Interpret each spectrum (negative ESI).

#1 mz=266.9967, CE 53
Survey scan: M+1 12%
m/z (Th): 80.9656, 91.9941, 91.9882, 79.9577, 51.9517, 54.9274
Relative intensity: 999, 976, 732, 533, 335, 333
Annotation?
Likely inorganic or metal-containing ion. Confidence 0.80. RT = 0.8 min

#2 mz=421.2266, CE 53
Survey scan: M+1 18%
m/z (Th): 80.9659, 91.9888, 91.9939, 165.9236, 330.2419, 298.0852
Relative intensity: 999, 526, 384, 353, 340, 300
annotation: HO3S-, -, -, -, -, -
Which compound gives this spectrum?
[M-H]- of C20H38O7S; best candidate, uncertain: Docusate, CCCCC(CC)COC(=O)CC(C(=O)OCC(CC)CCCC)S(=O)(=O)O. Class: Fatty Acyls. This scan alone may not settle the call. Confidence 0.53. RT = 0.8 min.
Possible structures for C20H38O7S [M-H]- (probability): Docusate, CCCCC(CC)COC(=O)CC(C(=O)OCC(CC)CCCC)S(=O)(=O)O (0.53); something else (0.47)

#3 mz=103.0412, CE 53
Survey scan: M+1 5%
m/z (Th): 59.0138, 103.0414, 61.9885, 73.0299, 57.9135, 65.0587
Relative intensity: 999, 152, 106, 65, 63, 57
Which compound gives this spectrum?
Low-mass fragments fit 73.0299 C3H5O2-, 59.0138 C2H3O2-. RT = 1.1 min

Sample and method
Species: Mus musculus
Acquired on: Thermo Q Exactive Orbitrap
Preparation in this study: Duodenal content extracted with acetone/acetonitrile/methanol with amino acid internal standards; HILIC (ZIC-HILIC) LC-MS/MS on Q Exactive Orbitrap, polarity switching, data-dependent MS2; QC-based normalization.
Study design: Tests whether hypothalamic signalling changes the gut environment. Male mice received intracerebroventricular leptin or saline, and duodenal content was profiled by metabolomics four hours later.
Material: duodenum intestinal content
Treatment: intracerebroventricular leptin
Dose: 3 µg per mouse
Time: 4 h after injection
Dataset: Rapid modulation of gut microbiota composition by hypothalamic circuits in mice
